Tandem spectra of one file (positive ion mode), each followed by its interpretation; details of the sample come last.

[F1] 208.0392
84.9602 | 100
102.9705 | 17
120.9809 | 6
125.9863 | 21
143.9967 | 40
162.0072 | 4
Probably not a sample metabolite as such: calcium adduct ion, CaC7H10N3O2+. Estimated probability 0.80. It comes off at 247 s.

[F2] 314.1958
84.0449 | 14 "C4H6NO+"
93.0703 | 57 "C7H9+"
95.0859 | 36 "C7H11+"
107.0858 | 63 "C8H11+"
116.0708 | 35 "C5H10NO2+"
130.0499 | 29 "C5H8NO3+"
135.1167 | 13 "C10H15+"
145.0493 | 8 "C6H9O4+"
162.0760 | 100 "C6H12NO4+"
314.1958 | 12 "precursor"
C16H28NO5+; most likely C16H27NO5 as [M+H]+. No structure assigned. Estimated probability 0.86. It comes off at 248 s.

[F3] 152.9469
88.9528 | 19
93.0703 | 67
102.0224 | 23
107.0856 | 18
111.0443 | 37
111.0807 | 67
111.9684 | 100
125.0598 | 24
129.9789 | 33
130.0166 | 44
Not annotated. It comes off at 248 s.

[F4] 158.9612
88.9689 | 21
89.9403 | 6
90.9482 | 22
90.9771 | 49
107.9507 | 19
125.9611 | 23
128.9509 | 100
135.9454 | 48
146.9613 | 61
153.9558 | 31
Likely inorganic or metal-containing ion. Estimated probability 0.80. It comes off at 250 s.

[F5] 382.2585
85.0653 | 13 "C5H9O+"
93.0703 | 12 "C7H9+"
95.0495 | 14 "C6H7O+"
105.0702 | 8 "C8H9+"
107.0858 | 9 "C8H11+"
109.0650 | 16 "C7H9O+"
133.1012 | 15 "C10H13+"
135.0804 | 20 "C9H11O+"
350.2323 | 32
382.2585 | 100 "precursor"
C21H36NO5+; most likely C21H35NO5 as [M+H]+. No structure assigned. Estimated probability 0.87. It comes off at 251 s.

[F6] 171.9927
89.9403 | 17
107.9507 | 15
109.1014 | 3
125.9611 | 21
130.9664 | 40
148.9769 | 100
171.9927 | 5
Likely inorganic or metal-containing ion. Estimated probability 0.80. It comes off at 252 s.

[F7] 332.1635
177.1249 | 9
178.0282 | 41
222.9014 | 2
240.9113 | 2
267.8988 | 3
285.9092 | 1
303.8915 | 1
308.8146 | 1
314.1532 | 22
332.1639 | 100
Candidate ion formulas, none certain: C14H26N3O4S+, score 0.27. Losses from the precursor: H2O to 314.1532. It comes off at 258 s.

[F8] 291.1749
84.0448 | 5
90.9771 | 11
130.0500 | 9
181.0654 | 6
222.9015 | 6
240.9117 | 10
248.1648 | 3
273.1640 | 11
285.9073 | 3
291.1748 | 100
Unknown. It comes off at 259 s.

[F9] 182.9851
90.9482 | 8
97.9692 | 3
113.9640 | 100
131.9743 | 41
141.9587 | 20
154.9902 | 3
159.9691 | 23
Likely inorganic or metal-containing ion. Estimated probability 0.80. It comes off at 261 s.

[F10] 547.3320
87.0445 | 10 "C4H7O2+"
89.0602 | 100 "C4H9O2+"
107.0709 | 3
133.0860 | 62 "C6H13O3+"
177.1122 | 14 "C8H17O4+"
308.7993 | 4
Likely dodecaethylene glycol, OCCOCCOCCOCCOCCOCCOCCOCCOCCOCCOCCOCCO (C24H50O13, [M+H]+). Likely class: Organooxygen compounds. Estimated probability 0.84. It comes off at 263 s.
Structure candidates for C24H50O13 [M+H]+, most likely first: dodecaethylene glycol, OCCOCCOCCOCCOCCOCCOCCOCCOCCOCCOCCOCCO: 0.84; other: 0.16

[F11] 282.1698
79.0548 | 12 "C6H7+"
84.0449 | 61 "C4H6NO+"
93.0703 | 97 "C7H9+"
102.0553 | 23 "C4H8NO2+"
107.0858 | 100 "C8H11+"
114.0552 | 11 "C5H8NO2+"
130.0499 | 74 "C5H8NO3+"
135.1168 | 41 "C10H15+"
148.0603 | 93 "C5H10NO4+"
282.1697 | 46 "precursor"
C15H24NO4+; most likely C15H23NO4 as [M+H]+. No structure assigned. Estimated probability 0.79. It comes off at 268 s.
Structure candidates for C15H23NO4 [M+H]+, most likely first: CC1=C(CNC(CCC(=O)O)C(=O)O)C(C)(C)CC=C1: 0.19; other: 0.81

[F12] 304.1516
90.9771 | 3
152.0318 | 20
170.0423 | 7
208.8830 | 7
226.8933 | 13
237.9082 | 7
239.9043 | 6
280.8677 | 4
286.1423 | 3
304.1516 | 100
Composition C15H23NNaO4+; not identified further. This ion alone may not settle the call. It comes off at 269 s.

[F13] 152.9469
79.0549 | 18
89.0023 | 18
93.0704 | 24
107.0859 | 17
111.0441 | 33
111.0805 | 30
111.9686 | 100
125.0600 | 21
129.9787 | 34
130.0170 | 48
No annotation. It comes off at 271 s.

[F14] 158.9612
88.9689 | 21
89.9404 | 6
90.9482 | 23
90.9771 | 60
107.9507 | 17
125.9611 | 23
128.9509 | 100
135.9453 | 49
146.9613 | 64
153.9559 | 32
Likely inorganic or metal-containing ion. Estimated probability 0.80. It comes off at 273 s.

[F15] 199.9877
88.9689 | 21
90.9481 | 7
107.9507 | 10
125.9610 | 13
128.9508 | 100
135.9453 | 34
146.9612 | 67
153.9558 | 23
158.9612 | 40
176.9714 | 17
Likely inorganic or metal-containing ion. Estimated probability 0.80. It comes off at 275 s.

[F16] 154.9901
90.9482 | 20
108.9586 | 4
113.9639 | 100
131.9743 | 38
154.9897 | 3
Likely inorganic or metal-containing ion. Estimated probability 0.80. It comes off at 276 s.

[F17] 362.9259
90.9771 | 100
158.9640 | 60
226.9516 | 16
Probably not a sample metabolite as such: salt cluster ion, C5H5O10Na6+. Estimated probability 0.94. It comes off at 279 s.

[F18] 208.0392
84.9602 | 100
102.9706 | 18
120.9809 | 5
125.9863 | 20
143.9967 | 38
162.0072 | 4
Probably not a sample metabolite as such: calcium adduct ion, CaC7H10N3O2+. Estimated probability 0.80. It comes off at 282 s.

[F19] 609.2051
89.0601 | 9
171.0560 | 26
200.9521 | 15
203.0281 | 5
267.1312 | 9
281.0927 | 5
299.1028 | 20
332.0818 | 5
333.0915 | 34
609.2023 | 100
Unknown. It comes off at 283 s.

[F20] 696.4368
87.0446 | 18 "C4H7O2+"
89.0602 | 100 "C4H9O2+"
131.0710 | 6 "C6H11O3+"
133.0860 | 64 "C6H13O3+"
175.0972 | 4 "C8H15O4+"
177.1119 | 14 "C8H17O4+"
308.7828 | 4
Likely HO-PEG15-OH, OCCOCCOCCOCCOCCOCCOCCOCCOCCOCCOCCOCCOCCOCCOCCO (C30H62O16, [M+NH4]+). Likely class: Organooxygen compounds. Estimated probability 0.89. It comes off at 289 s.
Structure candidates for C30H62O16 [M+NH4]+, most likely first: HO-PEG15-OH, OCCOCCOCCOCCOCCOCCOCCOCCOCCOCCOCCOCCOCCOCCOCCO: 0.89; other: 0.11

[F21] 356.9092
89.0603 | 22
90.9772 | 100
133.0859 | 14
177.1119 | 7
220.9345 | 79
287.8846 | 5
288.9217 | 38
No confident match or formula. It comes off at 291 s.

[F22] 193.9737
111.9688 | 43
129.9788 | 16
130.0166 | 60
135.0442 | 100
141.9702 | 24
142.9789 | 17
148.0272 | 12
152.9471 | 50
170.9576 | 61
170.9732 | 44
Likely inorganic or metal-containing ion. A better scan would help confirm this. Estimated probability 0.78. It comes off at 293 s.

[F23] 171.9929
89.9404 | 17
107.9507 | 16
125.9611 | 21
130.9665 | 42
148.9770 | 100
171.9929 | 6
Likely inorganic or metal-containing ion. Estimated probability 0.80. It comes off at 308 s.

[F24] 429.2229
84.0450 | 33 "C4H6NO+"
93.0703 | 57 "C7H9+"
102.0553 | 20 "C4H8NO2+"
107.0858 | 69 "C8H11+"
130.0499 | 43 "C5H8NO3+"
135.1168 | 37 "C10H15+"
148.0603 | 100 "C5H10NO4+"
160.0601 | 9 "C6H10NO4+"
282.1698 | 21 "C15H24NO4+"
300.1800 | 14
Tentative composition C20H33N2O8+. Estimated probability 0.76. It comes off at 314 s.

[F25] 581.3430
84.0449 | 22 "C4H6NO+"
93.0704 | 56 "C7H9+"
95.0859 | 16 "C7H11+"
107.0859 | 55 "C8H11+"
130.0500 | 40 "C5H8NO3+"
135.1169 | 63 "C10H15+"
148.0603 | 100 "C5H10NO4+"
282.1701 | 18 "C15H24NO4+"
300.1790 | 19
563.3328 | 16 "C30H47N2O8+ (H2O lost)"
C30H49N2O9+; most likely C30H48N2O9 as [M+H]+. No structure assigned. Estimated probability 0.77. It comes off at 315 s.

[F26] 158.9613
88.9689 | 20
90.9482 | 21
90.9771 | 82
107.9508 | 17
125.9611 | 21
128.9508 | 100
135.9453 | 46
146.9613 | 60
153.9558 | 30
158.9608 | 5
Likely inorganic or metal-containing ion. Estimated probability 0.80. It comes off at 318 s.

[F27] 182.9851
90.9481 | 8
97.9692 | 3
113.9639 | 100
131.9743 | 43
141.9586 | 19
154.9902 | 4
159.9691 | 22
Likely inorganic or metal-containing ion. Estimated probability 0.80. It comes off at 321 s.

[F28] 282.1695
84.0448 | 16 "C4H6NO+"
93.0702 | 41 "C7H9+"
107.0857 | 29 "C8H11+"
114.0550 | 27 "C5H8NO2+"
130.0497 | 14 "C5H8NO3+"
135.1166 | 100 "C10H15+"
142.0496 | 31 "C6H8NO3+"
153.1271 | 10 "C10H17O+"
264.1588 | 5
282.1693 | 10 "precursor"
C15H24NO4+; most likely C15H23NO4 as [M+H]+. No structure assigned. Estimated probability 0.77. It comes off at 322 s.

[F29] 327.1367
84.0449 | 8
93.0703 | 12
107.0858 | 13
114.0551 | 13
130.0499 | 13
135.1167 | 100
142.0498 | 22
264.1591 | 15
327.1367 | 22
Candidate ion formulas, none certain: C15H23N2O4S+, score 0.69. If right, neutral C15H22N2O4S, [M+H]+. If C15H23N2O4S+: main product ions: 142.0498 C6H8NO3+, 135.1167 C10H15+, 130.0499 C5H8NO3+, 114.0551 C5H8NO2+, 107.0858 C8H11+, 93.0703 C7H9+, 84.0449 C4H6NO+. It comes off at 323 s.

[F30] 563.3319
84.0449 | 8 "C4H6NO+"
93.0703 | 13 "C7H9+"
107.0858 | 12 "C8H11+"
114.0552 | 13 "C5H8NO2+"
130.0500 | 12 "C5H8NO3+"
135.1169 | 100 "C10H15+"
142.0499 | 23 "C6H8NO3+"
264.1593 | 26 "C15H22NO3+"
Tentative composition C31H43N6O4+. Estimated probability 0.51. It comes off at 324 s.

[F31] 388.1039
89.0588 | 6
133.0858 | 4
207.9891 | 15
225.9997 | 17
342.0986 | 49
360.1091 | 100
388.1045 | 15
Losses from the precursor: CO to 360.1091, CH2O2 to 342.0986. It comes off at 324 s.

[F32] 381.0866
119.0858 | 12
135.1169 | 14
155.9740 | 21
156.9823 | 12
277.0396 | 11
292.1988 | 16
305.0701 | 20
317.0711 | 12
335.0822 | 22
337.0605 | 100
Candidate ion formulas, none certain: C15H17N4O6S+, score 0.21. Losses from the precursor: CH2O2 to 335.0822, CH2O2 + H2O to 317.0711. It comes off at 325 s.

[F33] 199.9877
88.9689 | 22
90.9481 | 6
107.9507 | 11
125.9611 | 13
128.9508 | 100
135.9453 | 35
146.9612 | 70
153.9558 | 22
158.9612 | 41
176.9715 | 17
Likely inorganic or metal-containing ion. Estimated probability 0.80. It comes off at 326 s.

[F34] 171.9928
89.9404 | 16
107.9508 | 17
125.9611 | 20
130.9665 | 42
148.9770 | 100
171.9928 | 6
Likely inorganic or metal-containing ion. Estimated probability 0.80. It comes off at 328 s.

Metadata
Acquired on: Q Exactive
Study design: Non-targeted metabolomics of cell extracts from several Pseudo-nitzschia diatom species, compared with standards of domoic acid related compounds. The design compares species, with one extract per species.
Material: standard 7-hydroxy-L-NGG
Method: Q Exactive, positive mode, top5 DDA
Run type: standard
Data set: Pseudonitzschia Cell Extracts 191228
